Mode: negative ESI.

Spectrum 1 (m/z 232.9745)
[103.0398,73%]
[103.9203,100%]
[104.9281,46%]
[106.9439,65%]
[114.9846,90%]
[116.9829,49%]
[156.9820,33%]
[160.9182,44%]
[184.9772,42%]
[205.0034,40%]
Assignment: Likely inorganic or metal-containing ion. Confidence 0.80. The spectrum may be mixed. Eluted at 140 s. Collision energy 40.

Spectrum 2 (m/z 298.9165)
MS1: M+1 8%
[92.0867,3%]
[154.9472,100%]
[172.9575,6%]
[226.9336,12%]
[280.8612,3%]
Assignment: Likely inorganic or metal-containing ion. Confidence 0.80. Eluted at 153 s. Collision energy 40.

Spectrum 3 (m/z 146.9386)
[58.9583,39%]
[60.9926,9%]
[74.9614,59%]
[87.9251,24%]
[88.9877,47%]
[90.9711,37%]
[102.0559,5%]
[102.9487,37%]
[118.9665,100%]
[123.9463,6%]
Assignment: Likely inorganic or metal-containing ion. Confidence 0.80. The spectrum may be mixed. Eluted at 144 s. Collision energy 40.

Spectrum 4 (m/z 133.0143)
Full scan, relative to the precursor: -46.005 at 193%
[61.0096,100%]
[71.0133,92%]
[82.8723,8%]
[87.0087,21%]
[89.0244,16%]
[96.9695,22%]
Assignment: The ion is C4H5O5-. Confidence 1.00. Eluted at 145 s. Collision energy 40.
Fragment ions: 71.0133: C3H3O2- loss of CH2O3; 87.0087: C3H3O3- loss of CH2O2; 89.0244: C3H5O3- loss of CO2

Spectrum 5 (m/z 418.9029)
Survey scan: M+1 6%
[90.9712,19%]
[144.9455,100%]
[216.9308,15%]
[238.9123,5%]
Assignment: Likely inorganic or metal-containing ion. Confidence 0.80. Eluted at 137 s. Collision energy 40.

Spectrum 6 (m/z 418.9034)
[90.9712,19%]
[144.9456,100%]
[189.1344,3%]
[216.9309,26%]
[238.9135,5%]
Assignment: Likely inorganic or metal-containing ion. Confidence 0.80. Eluted at 148 s. Collision energy 40.

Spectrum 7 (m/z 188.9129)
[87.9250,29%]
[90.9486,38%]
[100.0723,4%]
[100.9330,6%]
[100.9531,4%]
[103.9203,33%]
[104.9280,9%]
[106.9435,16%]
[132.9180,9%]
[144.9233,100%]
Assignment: Likely inorganic or metal-containing ion. Confidence 0.80. Eluted at 143 s. Collision energy 40.

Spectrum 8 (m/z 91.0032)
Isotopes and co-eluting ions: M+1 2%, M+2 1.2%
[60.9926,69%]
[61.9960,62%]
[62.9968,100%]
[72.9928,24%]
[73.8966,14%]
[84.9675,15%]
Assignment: Neutral losses: H2O to 72.9928, CH2O to 60.9926. No formula scored well. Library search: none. Eluted at 143 s. Collision energy 40.

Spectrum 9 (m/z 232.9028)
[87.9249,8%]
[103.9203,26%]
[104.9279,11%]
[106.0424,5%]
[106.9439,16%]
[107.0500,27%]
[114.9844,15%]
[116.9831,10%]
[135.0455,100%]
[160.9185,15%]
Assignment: Likely inorganic or metal-containing ion. This scan alone may not settle the call. Confidence 0.78. The spectrum may be mixed. Eluted at 149 s. Collision energy 40.

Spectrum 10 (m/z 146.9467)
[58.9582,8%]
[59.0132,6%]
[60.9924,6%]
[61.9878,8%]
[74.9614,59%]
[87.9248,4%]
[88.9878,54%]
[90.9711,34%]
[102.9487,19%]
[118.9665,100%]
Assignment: Likely inorganic or metal-containing ion. Confidence 0.80. The spectrum may be mixed. Eluted at 151 s. Collision energy 40.

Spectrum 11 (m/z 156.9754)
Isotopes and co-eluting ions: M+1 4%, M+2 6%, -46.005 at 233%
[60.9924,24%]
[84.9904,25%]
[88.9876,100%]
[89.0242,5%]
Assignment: Likely magnesium adduct ion: MgC5H2O3Na-. Confidence 0.51. Eluted at 135 s. Collision energy 40.

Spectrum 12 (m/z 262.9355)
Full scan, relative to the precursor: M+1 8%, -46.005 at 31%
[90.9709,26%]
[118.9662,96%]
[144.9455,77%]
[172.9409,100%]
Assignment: Likely inorganic or metal-containing ion. Confidence 0.80. Eluted at 133 s. Collision energy 40.

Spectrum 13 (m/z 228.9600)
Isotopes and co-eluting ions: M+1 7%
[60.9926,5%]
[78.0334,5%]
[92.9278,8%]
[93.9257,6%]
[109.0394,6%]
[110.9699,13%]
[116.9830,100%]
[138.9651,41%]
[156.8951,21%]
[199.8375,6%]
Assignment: Likely inorganic or metal-containing ion. Confidence 0.80. Eluted at 150 s. Collision energy 40.

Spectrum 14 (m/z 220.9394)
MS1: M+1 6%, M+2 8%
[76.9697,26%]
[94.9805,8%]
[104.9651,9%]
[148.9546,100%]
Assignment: Likely inorganic or metal-containing ion. Confidence 0.80. Eluted at 138 s. Collision energy 40.

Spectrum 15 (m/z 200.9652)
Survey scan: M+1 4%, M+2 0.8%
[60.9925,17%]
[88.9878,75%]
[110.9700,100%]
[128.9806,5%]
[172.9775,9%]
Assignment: Likely inorganic or metal-containing ion. Confidence 0.80. Eluted at 137 s. Collision energy 40.

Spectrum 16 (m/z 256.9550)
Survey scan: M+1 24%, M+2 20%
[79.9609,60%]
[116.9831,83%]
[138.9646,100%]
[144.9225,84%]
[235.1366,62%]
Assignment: Likely inorganic or metal-containing ion. Confidence 0.65. Eluted at 134 s. Collision energy 40.

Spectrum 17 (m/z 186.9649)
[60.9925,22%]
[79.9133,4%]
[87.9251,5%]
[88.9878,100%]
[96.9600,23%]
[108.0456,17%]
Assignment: Neutral losses: H3PO4 to 88.9878. No formula scored well. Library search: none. Eluted at 138 s. Collision energy 40.

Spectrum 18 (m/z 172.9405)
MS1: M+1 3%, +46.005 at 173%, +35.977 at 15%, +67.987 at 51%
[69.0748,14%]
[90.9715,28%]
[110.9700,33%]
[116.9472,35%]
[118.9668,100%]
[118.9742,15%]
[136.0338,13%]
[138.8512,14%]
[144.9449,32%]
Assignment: Likely inorganic or metal-containing ion. Confidence 0.80. Eluted at 145 s. Collision energy 40.

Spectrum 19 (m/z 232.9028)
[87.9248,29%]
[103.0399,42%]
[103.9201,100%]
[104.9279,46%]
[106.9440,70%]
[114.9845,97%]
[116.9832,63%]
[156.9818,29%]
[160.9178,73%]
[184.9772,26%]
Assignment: Likely inorganic or metal-containing ion. Confidence 0.80. The spectrum may be mixed. Eluted at 138 s. Collision energy 40.

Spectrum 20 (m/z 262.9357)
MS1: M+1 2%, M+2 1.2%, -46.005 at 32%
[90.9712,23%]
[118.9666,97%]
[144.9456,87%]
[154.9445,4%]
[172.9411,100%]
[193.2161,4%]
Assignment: Likely inorganic or metal-containing ion. Confidence 0.80. Eluted at 144 s. Collision energy 40.

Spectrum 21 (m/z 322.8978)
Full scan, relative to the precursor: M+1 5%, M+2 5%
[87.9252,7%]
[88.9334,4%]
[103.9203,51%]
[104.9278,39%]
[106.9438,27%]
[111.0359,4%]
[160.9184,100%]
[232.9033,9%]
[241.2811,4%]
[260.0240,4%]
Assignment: Likely inorganic or metal-containing ion. Confidence 0.80. Eluted at 154 s. Collision energy 40.

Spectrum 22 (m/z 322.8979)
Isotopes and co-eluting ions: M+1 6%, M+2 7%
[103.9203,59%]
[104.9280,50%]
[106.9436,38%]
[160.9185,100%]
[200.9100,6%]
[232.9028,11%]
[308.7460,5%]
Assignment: Likely inorganic or metal-containing ion. Confidence 0.80. Eluted at 141 s. Collision energy 40.

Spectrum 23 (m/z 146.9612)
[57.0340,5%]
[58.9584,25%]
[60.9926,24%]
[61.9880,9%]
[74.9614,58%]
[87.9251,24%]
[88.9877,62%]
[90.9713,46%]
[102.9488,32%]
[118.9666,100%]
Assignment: Likely inorganic or metal-containing ion. Confidence 0.80. The spectrum may be mixed. Eluted at 154 s. Collision energy 40.

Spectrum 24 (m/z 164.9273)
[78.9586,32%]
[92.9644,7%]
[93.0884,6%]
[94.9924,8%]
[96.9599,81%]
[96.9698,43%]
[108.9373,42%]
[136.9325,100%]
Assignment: Likely inorganic or metal-containing ion. Confidence 0.80. The spectrum may be mixed. Eluted at 143 s. Collision energy 40.

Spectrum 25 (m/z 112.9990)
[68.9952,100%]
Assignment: Best ion formula, uncertain: C3HN2O3-. This scan alone may not settle the call. Some main peaks are unassigned, so the spectrum may be mixed. The spectrum may be mixed. Eluted at 142 s. Collision energy 40.

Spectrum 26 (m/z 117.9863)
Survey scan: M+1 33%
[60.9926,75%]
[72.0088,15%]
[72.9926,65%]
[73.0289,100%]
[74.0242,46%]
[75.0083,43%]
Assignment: The ion is C3HO5-. The selected precursor is its M+1 isotope peak. Eluted at 151 s. Collision energy 40.

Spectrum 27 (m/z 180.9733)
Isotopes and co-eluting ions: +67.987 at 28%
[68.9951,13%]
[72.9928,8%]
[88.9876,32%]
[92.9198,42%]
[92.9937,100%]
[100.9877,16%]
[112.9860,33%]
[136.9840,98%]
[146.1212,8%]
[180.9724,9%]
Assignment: Likely inorganic or metal-containing ion. Confidence 0.80. Eluted at 148 s. Collision energy 40.

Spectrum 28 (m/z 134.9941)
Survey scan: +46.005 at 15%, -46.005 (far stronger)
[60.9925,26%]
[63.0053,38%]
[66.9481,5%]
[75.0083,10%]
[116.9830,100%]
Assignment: Best ion formula, uncertain: C3H3O6-. Confidence 0.51. Eluted at 152 s. Collision energy 40.
Fragment ions: 60.9925: CHO3- loss of C2H2O3; 116.9830: C3HO5- loss of H2O

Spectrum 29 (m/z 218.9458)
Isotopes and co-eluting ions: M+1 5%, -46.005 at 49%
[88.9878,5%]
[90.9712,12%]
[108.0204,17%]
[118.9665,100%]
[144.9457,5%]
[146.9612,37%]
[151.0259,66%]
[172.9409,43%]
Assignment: Likely inorganic or metal-containing ion. Confidence 0.80. Eluted at 146 s. Collision energy 40.

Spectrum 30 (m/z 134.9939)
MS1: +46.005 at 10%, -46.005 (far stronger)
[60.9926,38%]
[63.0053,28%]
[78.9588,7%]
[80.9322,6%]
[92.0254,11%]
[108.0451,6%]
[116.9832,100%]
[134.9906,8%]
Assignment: Best ion formula, uncertain: C3H3O6-. Confidence 0.51. Eluted at 141 s. Collision energy 40.
Fragment ions: 60.9926: CHO3- loss of C2H2O3; 116.9832: C3HO5- loss of H2O

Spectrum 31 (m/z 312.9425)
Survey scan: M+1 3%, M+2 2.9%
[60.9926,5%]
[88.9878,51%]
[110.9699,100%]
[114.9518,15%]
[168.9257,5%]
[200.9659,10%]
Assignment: Likely inorganic or metal-containing ion. Confidence 0.80. Eluted at 145 s. Collision energy 40.

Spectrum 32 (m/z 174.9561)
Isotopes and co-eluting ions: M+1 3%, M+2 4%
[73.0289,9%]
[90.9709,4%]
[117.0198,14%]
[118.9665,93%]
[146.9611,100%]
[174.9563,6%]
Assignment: Likely calcium adduct ion: CaC3H3O6-. Confidence 0.89. Eluted at 137 s. Collision energy 40.

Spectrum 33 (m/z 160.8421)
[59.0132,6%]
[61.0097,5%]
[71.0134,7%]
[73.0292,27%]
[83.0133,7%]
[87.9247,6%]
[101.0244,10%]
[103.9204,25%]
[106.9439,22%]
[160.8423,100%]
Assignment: Likely inorganic or metal-containing ion. Confidence 0.80. Eluted at 146 s. Collision energy 40.

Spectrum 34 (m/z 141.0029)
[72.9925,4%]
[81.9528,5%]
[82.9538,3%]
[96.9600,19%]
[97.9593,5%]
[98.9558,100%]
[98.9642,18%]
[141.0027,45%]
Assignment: Likely inorganic or metal-containing ion. Confidence 0.80. Eluted at 134 s. Collision energy 40.

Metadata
Species: Canis lupus familiaris
MS platform: Thermo Q Exactive Orbitrap
Study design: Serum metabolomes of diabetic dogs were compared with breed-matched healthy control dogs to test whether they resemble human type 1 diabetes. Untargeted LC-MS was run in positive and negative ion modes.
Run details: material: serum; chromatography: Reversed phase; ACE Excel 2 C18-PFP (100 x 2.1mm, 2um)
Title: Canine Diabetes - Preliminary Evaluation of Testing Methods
